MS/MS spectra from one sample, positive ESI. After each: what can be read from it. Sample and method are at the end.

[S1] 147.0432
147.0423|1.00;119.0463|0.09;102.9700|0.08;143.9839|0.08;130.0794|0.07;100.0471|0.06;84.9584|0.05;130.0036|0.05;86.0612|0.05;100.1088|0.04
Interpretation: Composition C9H7O2+; not identified further. A better scan would help confirm this. tR 67 s.

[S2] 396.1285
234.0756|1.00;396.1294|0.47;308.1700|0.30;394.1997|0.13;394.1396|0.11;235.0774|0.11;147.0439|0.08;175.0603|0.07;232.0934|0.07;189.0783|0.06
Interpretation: Ion C18H22NO9+, likely [M+H]+ of C18H21NO9; structure open. A better scan would help confirm this. tR 79 s.
Peaks:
  396.1294 precursor
  234.0756 C12H12NO4+
  175.0603 C7H11O5+
  147.0439 C9H7O2+

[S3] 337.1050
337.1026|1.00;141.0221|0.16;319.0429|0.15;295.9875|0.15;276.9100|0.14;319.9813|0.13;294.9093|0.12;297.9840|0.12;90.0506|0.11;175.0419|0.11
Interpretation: Tentative composition C18H18NaO5+. A better scan would help confirm this. Some main peaks are unassigned, so the spectrum may be mixed. tR 70 s.

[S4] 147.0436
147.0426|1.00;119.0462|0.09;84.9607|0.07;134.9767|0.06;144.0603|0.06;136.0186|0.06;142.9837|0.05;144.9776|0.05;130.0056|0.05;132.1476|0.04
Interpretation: Composition C9H7O2+; not identified further. A better scan would help confirm this. tR 68 s.

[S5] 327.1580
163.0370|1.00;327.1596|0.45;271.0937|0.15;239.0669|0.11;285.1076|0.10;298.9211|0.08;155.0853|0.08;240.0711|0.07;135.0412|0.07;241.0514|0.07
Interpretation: Ion C20H23O4+, likely [M+H]+ of C20H22O4; structure open. tR 92 s.
Peaks:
  327.1596 precursor
  271.0937 C16H15O4+ loss of C4H8
  163.0370 C9H7O3+
  155.0853 C12H11+

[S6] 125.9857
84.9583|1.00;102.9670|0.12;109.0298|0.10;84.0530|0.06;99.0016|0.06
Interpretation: Likely calcium adduct ion: CaC3H4NO2+. A better scan would help confirm this. tR 64 s.

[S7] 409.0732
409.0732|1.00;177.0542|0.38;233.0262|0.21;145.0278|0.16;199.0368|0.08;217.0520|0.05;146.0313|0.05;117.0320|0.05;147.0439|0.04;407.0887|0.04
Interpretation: Tentatively O-Feruloylgalactaric acid, COc1cc(C=CC(=O)OC(C(=O)O)C(O)C(O)C(O)C(=O)O)ccc1O or a related isomer (C16H18O11, [M+Na]+). tR 93 s.
Chance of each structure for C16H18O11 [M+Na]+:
  O-Feruloylgalactaric acid, COc1cc(C=CC(=O)OC(C(=O)O)C(O)C(O)C(O)C(=O)O)ccc1O (0.21)
  something else (0.79)
Peaks:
  409.0732 precursor
  177.0542 C10H9O3+
  147.0439 C9H7O2+
  145.0278 C9H5O2+

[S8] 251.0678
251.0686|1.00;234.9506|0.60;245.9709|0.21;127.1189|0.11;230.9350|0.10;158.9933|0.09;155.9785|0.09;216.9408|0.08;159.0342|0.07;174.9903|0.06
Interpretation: Tentative composition C14H12NaO3+. This ion alone may not settle the call. tR 62 s.

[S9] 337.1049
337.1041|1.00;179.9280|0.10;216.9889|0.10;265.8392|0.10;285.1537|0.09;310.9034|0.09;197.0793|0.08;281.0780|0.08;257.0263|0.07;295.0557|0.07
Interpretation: Tentative composition C18H18NaO5+. This ion alone may not settle the call. tR 73 s.

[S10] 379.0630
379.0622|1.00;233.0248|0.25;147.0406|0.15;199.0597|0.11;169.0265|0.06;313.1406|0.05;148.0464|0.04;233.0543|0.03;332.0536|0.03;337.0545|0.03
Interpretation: Tentative composition C15H16NaO10+. tR 85 s.
Chance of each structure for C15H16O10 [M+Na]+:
  Coumaroyl + C6H9O8, O=C(C=Cc1ccc(O)cc1)OC(C(=O)O)C(O)C(O)C(O)C(=O)O (0.21)
  something else (0.79)
Peaks:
  379.0622 precursor
  233.0248 C6H10NaO8+
  199.0597 C9H11O5+
  147.0406 C7H8NaO2+

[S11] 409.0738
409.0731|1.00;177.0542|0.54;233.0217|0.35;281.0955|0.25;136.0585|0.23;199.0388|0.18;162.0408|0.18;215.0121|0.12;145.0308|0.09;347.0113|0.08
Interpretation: Tentative composition C16H18NaO11+. A better scan would help confirm this. tR 94 s.

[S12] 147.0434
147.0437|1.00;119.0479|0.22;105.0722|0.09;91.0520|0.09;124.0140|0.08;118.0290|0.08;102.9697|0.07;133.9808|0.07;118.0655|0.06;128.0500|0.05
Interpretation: Composition C9H7O2+; not identified further. tR 69 s.

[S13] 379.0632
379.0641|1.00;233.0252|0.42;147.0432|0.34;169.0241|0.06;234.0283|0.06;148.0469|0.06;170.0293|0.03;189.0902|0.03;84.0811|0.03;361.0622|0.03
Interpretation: Tentative composition C15H16NaO10+. tR 89 s.
Chance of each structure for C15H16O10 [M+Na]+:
  Coumaroyl + C6H9O8, O=C(C=Cc1ccc(O)cc1)OC(C(=O)O)C(O)C(O)C(O)C(=O)O (0.15)
  something else (0.85)
Peaks:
  379.0641 precursor
  233.0252 C6H10NaO8+
  189.0902 C12H13O2+
  169.0241 C9H6NaO2+
  147.0432 C9H7O2+

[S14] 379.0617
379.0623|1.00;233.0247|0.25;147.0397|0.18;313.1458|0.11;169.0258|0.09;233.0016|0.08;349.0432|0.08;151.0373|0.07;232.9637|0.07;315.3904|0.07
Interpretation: Tentative composition C15H16NaO10+. A better scan would help confirm this. tR 67 s.

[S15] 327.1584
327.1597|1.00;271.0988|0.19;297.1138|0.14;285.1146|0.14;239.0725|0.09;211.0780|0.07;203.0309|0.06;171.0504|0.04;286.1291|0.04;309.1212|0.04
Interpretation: Tentative composition C20H23O4+. tR 61 s.

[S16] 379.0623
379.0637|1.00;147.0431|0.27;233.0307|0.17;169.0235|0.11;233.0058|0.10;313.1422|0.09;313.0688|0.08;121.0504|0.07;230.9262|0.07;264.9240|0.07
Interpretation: Tentative composition C15H16NaO10+. A better scan would help confirm this. tR 67 s.

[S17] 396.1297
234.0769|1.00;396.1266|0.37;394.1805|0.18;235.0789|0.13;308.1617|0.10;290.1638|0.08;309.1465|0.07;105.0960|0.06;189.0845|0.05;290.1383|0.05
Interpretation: Ion C18H22NO9+, likely [M+H]+ of C18H21NO9; structure open. A better scan would help confirm this. tR 77 s.
Peaks:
  396.1266 precursor
  290.1383 C16H20NO4+
  234.0769 C12H12NO4+

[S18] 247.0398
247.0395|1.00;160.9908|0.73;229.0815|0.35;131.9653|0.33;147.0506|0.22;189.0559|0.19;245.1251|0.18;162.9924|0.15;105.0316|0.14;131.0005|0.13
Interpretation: Tentative composition C8H12ClN4OS+. A better scan would help confirm this. Some main peaks are unassigned, so the spectrum may be mixed. tR 86 s.

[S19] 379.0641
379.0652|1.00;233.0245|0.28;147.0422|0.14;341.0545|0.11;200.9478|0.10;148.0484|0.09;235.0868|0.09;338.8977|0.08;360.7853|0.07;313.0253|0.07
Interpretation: Tentative composition C15H16NaO10+. A better scan would help confirm this. tR 69 s.

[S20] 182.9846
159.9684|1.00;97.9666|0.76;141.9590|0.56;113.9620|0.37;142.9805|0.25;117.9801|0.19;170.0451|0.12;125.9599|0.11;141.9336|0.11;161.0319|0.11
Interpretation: Reads as inorganic or metal-containing ion. A better scan would help confirm this. tR 73 s.

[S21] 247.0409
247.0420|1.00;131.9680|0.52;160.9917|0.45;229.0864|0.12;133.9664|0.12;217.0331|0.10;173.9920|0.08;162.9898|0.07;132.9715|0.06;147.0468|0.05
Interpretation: Tentative composition C8H12ClN4OS+. tR 84 s.

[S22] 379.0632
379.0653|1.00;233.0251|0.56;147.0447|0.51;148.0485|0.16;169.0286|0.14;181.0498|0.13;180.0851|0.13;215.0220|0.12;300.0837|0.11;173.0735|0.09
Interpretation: Ion C15H16NaO10+, likely [M+Na]+ of C15H16O10; structure open. A better scan would help confirm this. tR 86 s.
Chance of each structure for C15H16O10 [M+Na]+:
  Coumaroyl + C6H9O8, O=C(C=Cc1ccc(O)cc1)OC(C(=O)O)C(O)C(O)C(O)C(=O)O (0.22)
  something else (0.78)
Peaks:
  379.0653 precursor
  233.0251 C6H10NaO8+
  181.0498 C9H9O4+
  147.0447 C9H7O2+

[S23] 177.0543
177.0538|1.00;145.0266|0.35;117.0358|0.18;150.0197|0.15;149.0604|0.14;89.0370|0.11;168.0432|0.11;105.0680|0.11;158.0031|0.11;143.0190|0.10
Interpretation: Ion C10H9O3+, likely [M+H]+ of C10H8O3; structure open. tR 92 s.

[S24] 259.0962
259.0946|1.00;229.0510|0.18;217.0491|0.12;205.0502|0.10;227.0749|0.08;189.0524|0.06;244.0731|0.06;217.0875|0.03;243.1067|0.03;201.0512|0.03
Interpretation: Ion C15H15O4+, likely [M+H]+ of C15H14O4; structure open. tR 89 s.

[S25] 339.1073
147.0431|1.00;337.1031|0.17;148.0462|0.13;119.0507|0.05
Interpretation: Tentatively 4-P-Coumaroylquinic acid, O=C(C=Cc1ccc(O)cc1)OC1C(O)CC(O)(C(=O)O)CC1O or a related isomer (C16H18O8, [M+H]+). tR 94 s.
Chance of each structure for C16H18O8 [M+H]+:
  O=C(C=Cc1ccc(O)cc1)OC1CC(O)(C(=O)O)CC(O)C1O (0.26)
  4-P-Coumaroylquinic acid, O=C(C=Cc1ccc(O)cc1)OC1C(O)CC(O)(C(=O)O)CC1O (0.15)
  O=C(C=Cc1ccc(O)cc1)OC1(C(=O)O)CC(O)C(O)C(O)C1 (0.05)
  O=C(C=Cc1ccc(O)cc1)OC(=O)C1(O)CC(O)C(O)C(O)C1 (0.04)
  something else (0.50)
Peaks:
  147.0431 C9H7O2+

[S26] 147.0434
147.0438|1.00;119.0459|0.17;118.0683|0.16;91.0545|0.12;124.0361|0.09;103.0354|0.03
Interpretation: Composition C9H7O2+; not identified further. A better scan would help confirm this. tR 81 s.

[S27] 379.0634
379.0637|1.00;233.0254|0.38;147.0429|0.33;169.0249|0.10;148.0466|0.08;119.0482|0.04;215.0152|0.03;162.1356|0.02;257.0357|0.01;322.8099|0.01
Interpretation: Tentatively Coumaroyl + C6H9O8, O=C(C=Cc1ccc(O)cc1)OC(C(=O)O)C(O)C(O)C(O)C(=O)O (C15H16O10, [M+Na]+). tR 96 s.
Chance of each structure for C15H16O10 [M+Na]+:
  Coumaroyl + C6H9O8, O=C(C=Cc1ccc(O)cc1)OC(C(=O)O)C(O)C(O)C(O)C(=O)O (0.64)
  something else (0.36)
Peaks:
  379.0637 precursor
  233.0254 C6H10NaO8+
  215.0152 C6H8NaO7+
  169.0249 C9H6NaO2+
  147.0429 C9H7O2+
  119.0482 C8H7O+

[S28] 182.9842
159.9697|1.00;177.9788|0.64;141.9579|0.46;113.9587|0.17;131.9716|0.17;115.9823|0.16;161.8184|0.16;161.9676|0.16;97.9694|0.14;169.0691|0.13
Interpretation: Reads as inorganic or metal-containing ion. tR 68 s.

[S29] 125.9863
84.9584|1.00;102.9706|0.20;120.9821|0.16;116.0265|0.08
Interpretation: Likely calcium adduct ion: CaC3H4NO2+. tR 62 s.

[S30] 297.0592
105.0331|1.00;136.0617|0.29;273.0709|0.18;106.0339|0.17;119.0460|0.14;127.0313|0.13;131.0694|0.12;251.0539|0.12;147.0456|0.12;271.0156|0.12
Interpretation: Tentative composition C13H13O8+. A better scan would help confirm this. tR 88 s.

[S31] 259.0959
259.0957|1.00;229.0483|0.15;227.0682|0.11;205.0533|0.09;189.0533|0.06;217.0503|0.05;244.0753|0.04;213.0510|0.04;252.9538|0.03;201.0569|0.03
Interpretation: Ion C15H15O4+, likely [M+H]+ of C15H14O4; structure open. tR 90 s.
Chance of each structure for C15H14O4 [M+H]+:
  Xanthoxyletin, COc1c2c(cc3oc(=O)ccc13)OC(C)(C)C=C2 (0.11)
  Alloxanthoxyletin, COc1cc2oc(=O)ccc2c2c1C=CC(C)(C)O2 (0.03)
  Luvangetin, COc1c2c(cc3ccc(=O)oc13)C=CC(C)(C)O2 (0.03)
  something else (0.83)
Peaks:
  259.0957 precursor
  229.0483 C13H9O4+ loss of C2H6
  227.0682 C14H11O3+ loss of CH4O
  217.0503 C12H9O4+ loss of C3H6
  189.0533 C11H9O3+ loss of C4H6O

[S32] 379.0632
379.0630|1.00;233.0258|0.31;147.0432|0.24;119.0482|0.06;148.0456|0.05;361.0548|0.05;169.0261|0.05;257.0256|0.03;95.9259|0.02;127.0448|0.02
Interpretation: Tentative composition C15H16NaO10+. tR 88 s.
Peaks:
  379.0630 precursor
  257.0256 C8H10NaO8+
  233.0258 C6H10NaO8+
  169.0261 C9H6NaO2+
  147.0432 C9H7O2+
  119.0482 C8H7O+

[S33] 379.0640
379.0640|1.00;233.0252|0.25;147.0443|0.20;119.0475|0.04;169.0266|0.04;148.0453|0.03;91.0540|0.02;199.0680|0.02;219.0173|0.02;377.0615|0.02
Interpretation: Ion C15H16NaO10+, likely [M+Na]+ of C15H16O10; structure open. A better scan would help confirm this. tR 84 s.
Chance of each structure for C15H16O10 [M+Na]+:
  Coumaroyl + C6H9O8, O=C(C=Cc1ccc(O)cc1)OC(C(=O)O)C(O)C(O)C(O)C(=O)O (0.16)
  something else (0.84)
Peaks:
  233.0252 C6H10NaO8+
  147.0443 C9H7O2+
  91.0540 C7H7+

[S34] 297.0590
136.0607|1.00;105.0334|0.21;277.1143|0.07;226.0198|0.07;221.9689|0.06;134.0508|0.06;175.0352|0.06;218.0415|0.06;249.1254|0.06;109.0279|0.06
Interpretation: Tentative composition C13H13O8+. A better scan would help confirm this. Some main peaks are unassigned, so the spectrum may be mixed. tR 86 s.

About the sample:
Organism or sample type: Citrus sinensis
Mass spectrometer: maXis 4G
Preparation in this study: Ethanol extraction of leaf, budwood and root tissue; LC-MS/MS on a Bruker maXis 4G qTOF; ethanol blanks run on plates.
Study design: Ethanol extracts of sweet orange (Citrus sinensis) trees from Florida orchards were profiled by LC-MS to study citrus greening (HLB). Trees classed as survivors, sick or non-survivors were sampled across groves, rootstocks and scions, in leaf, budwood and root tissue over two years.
Run details: health: Non-Survivor; setting: orchard grove; genotype: rootstock 897 (Cleo x Flying Dragon Trifoliate); extract: ethanol; material: Roots; strain: Ruby Red scion; disease rating: 3
Data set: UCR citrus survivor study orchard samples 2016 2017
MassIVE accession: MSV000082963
